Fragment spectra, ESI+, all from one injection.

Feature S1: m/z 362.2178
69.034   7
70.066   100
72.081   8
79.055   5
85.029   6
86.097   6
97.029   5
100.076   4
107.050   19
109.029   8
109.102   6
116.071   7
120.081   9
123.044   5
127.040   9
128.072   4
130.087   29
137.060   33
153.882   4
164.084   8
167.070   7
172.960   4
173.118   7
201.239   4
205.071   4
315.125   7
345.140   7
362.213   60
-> Small ions: 130.087 C6H12NO2+, 127.040 C6H7O3+, 107.050 C7H7O+, 72.081 C4H10N+, 70.066 C4H8N+. Commonly read as 70.066 (proline immonium), though other structures fit. Ranked ion formulas (unconfirmed): C17H32NO7+ (80% of fragment height). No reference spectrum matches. Observed at 7.6 min.

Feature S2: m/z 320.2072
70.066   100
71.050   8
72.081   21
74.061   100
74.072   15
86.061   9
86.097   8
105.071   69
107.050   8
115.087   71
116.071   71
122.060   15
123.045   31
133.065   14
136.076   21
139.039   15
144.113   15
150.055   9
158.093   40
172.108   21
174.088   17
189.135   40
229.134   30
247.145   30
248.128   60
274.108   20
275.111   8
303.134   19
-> Small ions: 116.071 C5H10NO2+, 115.087 C5H11N2O+, 105.071 C8H9+, 74.061 C3H8NO+, 70.066 C4H8N+. Commonly read as 70.066 (proline immonium), though other structures fit. Formula: undetermined. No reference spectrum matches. Observed at 7.6 min.

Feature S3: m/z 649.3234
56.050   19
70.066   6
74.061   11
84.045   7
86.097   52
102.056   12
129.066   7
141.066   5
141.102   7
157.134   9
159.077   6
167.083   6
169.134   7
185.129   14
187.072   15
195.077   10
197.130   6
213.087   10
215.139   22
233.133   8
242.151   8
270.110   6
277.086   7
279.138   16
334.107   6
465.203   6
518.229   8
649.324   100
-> Small ions: 169.134 C9H17N2O+, 157.134 C8H17N2O+, 102.056 C4H8NO2+, 86.097 C5H12N+, 74.061 C3H8NO+. Commonly read as 86.097 (leucine or isoleucine immonium), though other structures fit. Formula: undetermined. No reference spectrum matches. Observed at 7.6 min.

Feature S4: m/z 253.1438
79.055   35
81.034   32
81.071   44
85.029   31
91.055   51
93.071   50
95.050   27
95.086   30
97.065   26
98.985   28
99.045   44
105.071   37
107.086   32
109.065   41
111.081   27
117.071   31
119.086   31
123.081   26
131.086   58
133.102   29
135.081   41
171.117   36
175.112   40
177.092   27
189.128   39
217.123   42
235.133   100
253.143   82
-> Mass differences fit H2O to 235.133, 2 H2O to 217.123, CH2O2 + H2O to 189.128, C6H10O4 to 107.086. Small ions: 131.086 C10H11+, 99.045 C5H7O2+, 93.071 C7H9+, 91.055 C7H7+, 81.071 C6H9+. Commonly read as 91.055 (benzyl or tropylium), though other structures fit. Formula: undetermined. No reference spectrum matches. Observed at 7.6 min.

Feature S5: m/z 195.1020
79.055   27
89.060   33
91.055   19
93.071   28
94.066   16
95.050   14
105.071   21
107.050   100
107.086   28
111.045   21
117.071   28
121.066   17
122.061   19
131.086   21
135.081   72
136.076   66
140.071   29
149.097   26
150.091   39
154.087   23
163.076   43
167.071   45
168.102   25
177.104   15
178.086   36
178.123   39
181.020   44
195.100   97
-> Mass differences fit C2H4 to 167.071, CH4O to 163.076, CH2O2 to 149.097, C2H4O2 to 135.081. Small ions: 140.071 C7H10NO2+, 136.076 C8H10NO+, 135.081 C9H11O+, 107.050 C7H7O+, 89.060 C4H9O2+. Commonly read as 136.076 (tyrosine immonium), 89.060 (polyethylene glycol unit), though other structures fit. Formula: undetermined. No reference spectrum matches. Observed at 7.6 min.

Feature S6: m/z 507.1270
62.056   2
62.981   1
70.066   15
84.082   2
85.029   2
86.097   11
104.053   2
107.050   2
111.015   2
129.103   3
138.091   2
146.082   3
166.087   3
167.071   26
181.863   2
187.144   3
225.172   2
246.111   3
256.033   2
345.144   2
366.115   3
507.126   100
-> Small ions: 146.082 C6H12NO3+, 129.103 C6H13N2O+, 86.097 C5H12N+, 84.082 C5H10N+, 70.066 C4H8N+. Commonly read as 86.097 (leucine or isoleucine immonium), 70.066 (proline immonium), though other structures fit. Formula: undetermined. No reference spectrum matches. Observed at 7.6 min.

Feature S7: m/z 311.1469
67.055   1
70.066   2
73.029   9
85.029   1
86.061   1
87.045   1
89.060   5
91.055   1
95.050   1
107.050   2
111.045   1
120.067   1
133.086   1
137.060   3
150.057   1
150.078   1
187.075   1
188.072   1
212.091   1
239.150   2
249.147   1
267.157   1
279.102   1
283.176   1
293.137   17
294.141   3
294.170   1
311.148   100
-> Mass differences fit H2O to 293.137. Small ions: 107.050 C7H7O+, 91.055 C7H7+, 89.060 C4H9O2+, 73.029 C3H5O2+, 70.066 C4H8N+. Commonly read as 89.060 (polyethylene glycol unit), though other structures fit. Formula: undetermined. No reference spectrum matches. Observed at 7.6 min.

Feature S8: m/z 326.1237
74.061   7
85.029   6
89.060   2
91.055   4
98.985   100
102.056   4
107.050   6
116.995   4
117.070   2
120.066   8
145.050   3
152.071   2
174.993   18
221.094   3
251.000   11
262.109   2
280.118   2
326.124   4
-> Small ions: 120.066 C4H10NO3+, 107.050 C7H7O+, 85.029 C4H5O2+, 74.061 C3H8NO+. Formula: undetermined. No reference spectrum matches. Observed at 7.6 min.

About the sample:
Organism: Cyrtopodium glutiniferum
Acquired on: Q Exactive Plus
Preparation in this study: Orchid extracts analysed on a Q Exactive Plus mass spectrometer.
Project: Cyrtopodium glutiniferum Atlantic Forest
